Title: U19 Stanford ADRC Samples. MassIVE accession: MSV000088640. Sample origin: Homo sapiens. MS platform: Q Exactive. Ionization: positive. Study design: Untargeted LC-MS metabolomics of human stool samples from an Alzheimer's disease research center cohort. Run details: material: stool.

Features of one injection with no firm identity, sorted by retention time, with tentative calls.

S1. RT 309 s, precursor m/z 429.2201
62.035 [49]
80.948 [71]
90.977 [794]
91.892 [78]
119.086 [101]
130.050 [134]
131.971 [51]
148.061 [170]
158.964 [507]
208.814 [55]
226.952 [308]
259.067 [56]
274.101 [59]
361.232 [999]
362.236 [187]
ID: Small ions: 148.061 C5H10NO4+, 130.050 C5H8NO3+, 119.086 C9H11+.

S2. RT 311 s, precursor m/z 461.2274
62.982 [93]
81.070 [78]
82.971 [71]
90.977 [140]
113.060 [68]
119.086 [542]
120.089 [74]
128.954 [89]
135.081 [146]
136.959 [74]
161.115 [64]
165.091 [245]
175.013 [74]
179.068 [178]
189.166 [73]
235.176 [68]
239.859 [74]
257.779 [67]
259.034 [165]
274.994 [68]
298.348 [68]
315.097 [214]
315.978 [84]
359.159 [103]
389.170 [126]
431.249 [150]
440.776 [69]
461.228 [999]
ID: Ion C20H39NaO8P+, likely [M+Na]+ of C20H39O8P; structure open. This ion alone may not settle the call.
Assigned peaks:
  81.070 C6H9+
  113.060 C6H9O2+
  119.086 C9H11+
  135.081 C9H11O+
  165.091 C10H13O2+
  175.013 C4H9NaO4P+
  179.068 C8H12NaO3+
  259.034 C8H13NaO6P+
  315.097 C12H21NaO6P+
  359.159 C15H29NaO6P+
  389.170 C16H31NaO7P+ loss of C4H8O
  461.228 C20H39NaO8P+ precursor

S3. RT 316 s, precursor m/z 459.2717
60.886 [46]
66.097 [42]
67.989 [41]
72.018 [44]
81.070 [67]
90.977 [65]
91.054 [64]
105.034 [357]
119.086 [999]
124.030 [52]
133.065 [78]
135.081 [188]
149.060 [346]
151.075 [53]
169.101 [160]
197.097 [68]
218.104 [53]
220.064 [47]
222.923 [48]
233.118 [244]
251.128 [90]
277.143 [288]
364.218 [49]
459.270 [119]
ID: Small ions: 169.101 C13H13+, 135.081 C9H11O+, 119.086 C9H11+, 91.054 C7H7+, 81.070 C6H9+.
